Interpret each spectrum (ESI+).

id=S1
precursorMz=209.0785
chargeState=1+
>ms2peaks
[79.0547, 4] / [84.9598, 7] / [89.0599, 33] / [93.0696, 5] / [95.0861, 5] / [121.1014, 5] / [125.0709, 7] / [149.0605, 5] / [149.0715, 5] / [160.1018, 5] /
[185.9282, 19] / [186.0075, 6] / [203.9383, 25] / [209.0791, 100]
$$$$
Tentative composition C9H14NaO4+. Another ion of the same compound would help confirm this. Observed at 1.1 min.

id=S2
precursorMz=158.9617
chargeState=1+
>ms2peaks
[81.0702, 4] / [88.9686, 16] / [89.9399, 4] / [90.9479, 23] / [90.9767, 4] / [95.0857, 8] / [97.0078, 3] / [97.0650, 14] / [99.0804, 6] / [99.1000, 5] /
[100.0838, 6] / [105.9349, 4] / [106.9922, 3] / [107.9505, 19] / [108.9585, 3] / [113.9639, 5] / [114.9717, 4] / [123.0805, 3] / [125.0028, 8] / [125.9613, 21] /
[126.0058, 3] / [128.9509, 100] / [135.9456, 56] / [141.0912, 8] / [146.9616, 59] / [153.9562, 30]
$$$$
Likely inorganic or metal-containing ion. (p = 0.80). Observed at 1.2 min.

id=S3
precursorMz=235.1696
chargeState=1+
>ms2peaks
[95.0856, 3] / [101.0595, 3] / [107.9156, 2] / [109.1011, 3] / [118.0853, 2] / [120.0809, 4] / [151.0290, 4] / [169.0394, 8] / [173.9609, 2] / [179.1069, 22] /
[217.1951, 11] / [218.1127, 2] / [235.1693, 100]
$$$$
Precursor loses C4H8 to 179.1069. By mass alone: 109.1011 C8H13+, 95.0856 C7H11+. No formula scored well. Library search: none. Observed at 1.2 min.

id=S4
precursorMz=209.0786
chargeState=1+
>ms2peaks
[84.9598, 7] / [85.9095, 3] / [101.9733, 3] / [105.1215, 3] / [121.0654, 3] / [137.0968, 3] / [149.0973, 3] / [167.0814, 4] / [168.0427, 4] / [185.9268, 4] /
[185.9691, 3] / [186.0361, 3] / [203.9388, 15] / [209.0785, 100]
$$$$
The ion is C9H14NaO4+. Another ion of the same compound would help confirm this. Observed at 1.2 min.

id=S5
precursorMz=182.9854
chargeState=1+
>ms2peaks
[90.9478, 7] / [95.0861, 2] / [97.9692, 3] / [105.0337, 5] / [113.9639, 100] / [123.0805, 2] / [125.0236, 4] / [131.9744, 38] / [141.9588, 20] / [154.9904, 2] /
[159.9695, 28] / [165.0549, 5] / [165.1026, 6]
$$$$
Likely inorganic or metal-containing ion. (p = 0.80). Observed at 1.2 min.

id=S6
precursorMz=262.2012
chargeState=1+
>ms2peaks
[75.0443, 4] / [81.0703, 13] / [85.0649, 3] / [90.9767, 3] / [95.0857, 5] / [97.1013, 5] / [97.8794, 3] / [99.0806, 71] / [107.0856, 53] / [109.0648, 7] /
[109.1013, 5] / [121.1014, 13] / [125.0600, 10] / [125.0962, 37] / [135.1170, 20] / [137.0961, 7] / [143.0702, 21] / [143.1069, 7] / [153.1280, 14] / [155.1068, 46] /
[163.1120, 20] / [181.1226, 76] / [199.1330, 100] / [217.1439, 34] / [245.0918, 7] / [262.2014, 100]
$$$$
Likely formula C13H24O4 ([M+NH4]+, ion C13H28NO4+). (p = 0.77). Observed at 1.2 min.
Peak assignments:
- m/z 81.0703 C6H9+
- m/z 95.0857 C7H11+
- m/z 97.1013 C7H13+
- m/z 99.0806 C6H11O+
- m/z 107.0856 C8H11+
- m/z 109.0648 C7H9O+
- m/z 109.1013 C8H13+
- m/z 121.1014 C9H13+
- m/z 125.0600 C7H9O2+
- m/z 125.0962 C8H13O+
- m/z 135.1170 C10H15+
- m/z 137.0961 C9H13O+
- m/z 143.0702 C7H11O3+
- m/z 143.1069 C8H15O2+
- m/z 153.1280 C10H17O+
- m/z 163.1120 C11H15O+ (C2H13NO3 lost)
- m/z 181.1226 C11H17O2+ (C2H11NO2 lost)
- m/z 199.1330 C11H19O3+ (C2H9NO lost)
- m/z 217.1439 C11H21O4+ (C2H7N lost)
- m/z 262.2014 C13H28NO4+ (precursor)

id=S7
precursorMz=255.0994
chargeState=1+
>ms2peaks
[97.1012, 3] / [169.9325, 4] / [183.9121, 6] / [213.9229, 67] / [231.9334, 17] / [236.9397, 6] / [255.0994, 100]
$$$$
The ion is C11H20KO4+. Another ion of the same compound would help confirm this. Observed at 1.3 min.

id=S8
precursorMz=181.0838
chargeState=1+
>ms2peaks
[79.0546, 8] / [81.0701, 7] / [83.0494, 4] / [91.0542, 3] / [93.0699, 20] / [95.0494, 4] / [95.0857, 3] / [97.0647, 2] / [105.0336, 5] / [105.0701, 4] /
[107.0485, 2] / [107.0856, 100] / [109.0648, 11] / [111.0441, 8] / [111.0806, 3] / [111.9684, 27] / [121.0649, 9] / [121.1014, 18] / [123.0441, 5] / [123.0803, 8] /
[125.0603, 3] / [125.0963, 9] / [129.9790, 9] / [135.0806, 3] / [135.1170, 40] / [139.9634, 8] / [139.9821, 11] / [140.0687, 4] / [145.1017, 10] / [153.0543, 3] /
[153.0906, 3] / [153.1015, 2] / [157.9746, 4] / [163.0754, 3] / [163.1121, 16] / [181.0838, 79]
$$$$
Tentative composition C8H14NaO3+. This spectrum alone may not be enough to confirm it. (p = 0.72). Observed at 1.4 min.
Peak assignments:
- m/z 79.0546 C6H7+
- m/z 81.0701 C6H9+
- m/z 83.0494 C5H7O+ (C3H7NaO2 lost)
- m/z 93.0699 C7H9+ (CH5NaO3 lost)
- m/z 105.0701 C8H9+ (H5NaO3 lost)
- m/z 107.0856 C8H11+ (H3NaO3 lost)
- m/z 109.0648 C7H9O+ (CH5NaO2 lost)
- m/z 111.0441 C6H7O2+ (C2H7NaO lost)
- m/z 121.0649 C8H9O+ (H5NaO2 lost)
- m/z 123.0803 C8H11O+ (H3NaO2 lost)
- m/z 181.0838 C8H14NaO3+ (precursor)

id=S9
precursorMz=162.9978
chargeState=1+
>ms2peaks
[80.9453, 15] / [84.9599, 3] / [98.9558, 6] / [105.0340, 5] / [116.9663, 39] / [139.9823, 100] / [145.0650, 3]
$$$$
Likely inorganic or metal-containing ion. (p = 0.80). Observed at 1.4 min.

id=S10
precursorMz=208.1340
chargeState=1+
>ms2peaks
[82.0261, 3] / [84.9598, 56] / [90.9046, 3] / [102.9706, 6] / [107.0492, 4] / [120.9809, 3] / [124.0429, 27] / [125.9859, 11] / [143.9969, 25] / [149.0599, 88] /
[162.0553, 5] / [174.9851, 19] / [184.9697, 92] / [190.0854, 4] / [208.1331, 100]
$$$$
Tentative composition C12H18NO2+. Some main peaks are unassigned, so the spectrum may be mixed. Observed at 1.5 min.

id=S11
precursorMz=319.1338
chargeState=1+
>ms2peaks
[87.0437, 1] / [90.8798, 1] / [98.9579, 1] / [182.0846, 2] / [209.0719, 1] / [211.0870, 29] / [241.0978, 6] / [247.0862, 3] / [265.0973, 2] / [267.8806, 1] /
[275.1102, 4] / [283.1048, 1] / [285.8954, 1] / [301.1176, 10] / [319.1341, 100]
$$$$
Likely metal adduct ion. (p = 0.55). Observed at 1.5 min.

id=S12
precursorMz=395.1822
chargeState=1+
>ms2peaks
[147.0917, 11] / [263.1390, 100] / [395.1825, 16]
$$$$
Tentative composition C19H27N2O7+. (p = 0.81). Observed at 1.5 min.
Peak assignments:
- m/z 147.0917 C9H11N2+
- m/z 263.1390 C14H19N2O3+
- m/z 395.1825 C19H27N2O7+ (precursor)

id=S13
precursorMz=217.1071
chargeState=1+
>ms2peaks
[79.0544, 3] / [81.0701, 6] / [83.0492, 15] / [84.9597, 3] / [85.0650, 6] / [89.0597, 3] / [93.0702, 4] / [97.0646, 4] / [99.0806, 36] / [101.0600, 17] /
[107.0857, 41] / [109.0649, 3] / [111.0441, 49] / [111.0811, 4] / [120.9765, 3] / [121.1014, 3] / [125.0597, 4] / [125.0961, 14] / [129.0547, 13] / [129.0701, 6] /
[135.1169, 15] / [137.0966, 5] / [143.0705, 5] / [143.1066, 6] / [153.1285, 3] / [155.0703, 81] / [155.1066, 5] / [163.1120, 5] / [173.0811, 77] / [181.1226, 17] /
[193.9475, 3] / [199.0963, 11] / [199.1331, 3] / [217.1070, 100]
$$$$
Tentative composition C10H17O5+. (p = 0.68). Observed at 1.6 min.
Peak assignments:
- m/z 81.0701 C6H9+
- m/z 83.0492 C5H7O+
- m/z 85.0650 C5H9O+
- m/z 93.0702 C7H9+
- m/z 97.0646 C6H9O+
- m/z 99.0806 C6H11O+
- m/z 101.0600 C5H9O2+
- m/z 107.0857 C8H11+
- m/z 111.0441 C6H7O2+
- m/z 111.0811 C7H11O+
- m/z 125.0597 C7H9O2+ (C3H8O3 lost)
- m/z 125.0961 C8H13O+ (C2H4O4 lost)
- m/z 129.0547 C6H9O3+ (C4H8O2 lost)
- m/z 137.0966 C9H13O+ (CH4O4 lost)
- m/z 143.0705 C7H11O3+ (C3H6O2 lost)
- m/z 143.1066 C8H15O2+ (C2H2O3 lost)
- m/z 155.0703 C8H11O3+ (C2H6O2 lost)
- m/z 155.1066 C9H15O2+ (CH2O3 lost)
- m/z 173.0811 C8H13O4+ (C2H4O lost)
- m/z 199.0963 C10H15O4+ (H2O lost)
- m/z 217.1070 C10H17O5+ (precursor)

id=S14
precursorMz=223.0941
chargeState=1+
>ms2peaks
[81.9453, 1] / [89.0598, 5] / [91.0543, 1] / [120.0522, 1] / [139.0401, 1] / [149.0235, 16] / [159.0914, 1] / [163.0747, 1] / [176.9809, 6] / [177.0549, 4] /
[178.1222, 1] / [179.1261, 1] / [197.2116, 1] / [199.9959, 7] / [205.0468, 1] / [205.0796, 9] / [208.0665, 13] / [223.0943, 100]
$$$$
The ion is C10H16NaO4+. Another ion of the same compound would help confirm this. Observed at 1.6 min.

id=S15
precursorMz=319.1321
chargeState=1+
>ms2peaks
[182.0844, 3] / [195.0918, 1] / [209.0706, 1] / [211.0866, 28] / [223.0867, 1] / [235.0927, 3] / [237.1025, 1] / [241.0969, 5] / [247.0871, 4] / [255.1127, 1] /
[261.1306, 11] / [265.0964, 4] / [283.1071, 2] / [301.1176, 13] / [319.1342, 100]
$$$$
Likely metal adduct ion. (p = 0.55). Observed at 1.6 min.

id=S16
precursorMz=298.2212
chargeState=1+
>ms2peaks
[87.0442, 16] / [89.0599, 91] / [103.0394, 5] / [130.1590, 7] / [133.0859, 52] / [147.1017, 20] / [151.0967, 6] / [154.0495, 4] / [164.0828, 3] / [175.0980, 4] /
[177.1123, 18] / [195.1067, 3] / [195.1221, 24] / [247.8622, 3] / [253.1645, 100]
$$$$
Tentative composition C13H32NO6+. (p = 0.61). Observed at 1.6 min.
Peak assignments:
- m/z 87.0442 C4H7O2+
- m/z 89.0599 C4H9O2+
- m/z 103.0394 C4H7O3+
- m/z 133.0859 C6H13O3+
- m/z 147.1017 C7H15O3+
- m/z 151.0967 C6H15O4+
- m/z 195.1221 C8H19O5+
- m/z 253.1645 C11H25O6+ (C2H7N lost)

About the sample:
Organism: Amycolatopsis
Mass spectrometer: Q-Exactive
Preparation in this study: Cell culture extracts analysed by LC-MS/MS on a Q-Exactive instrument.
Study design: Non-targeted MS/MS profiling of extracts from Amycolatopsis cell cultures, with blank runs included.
Sample metadata: method: Q-Exactive LC-MS/MS; material: cell culture extract
Dataset: Amycolatopsis Extracts
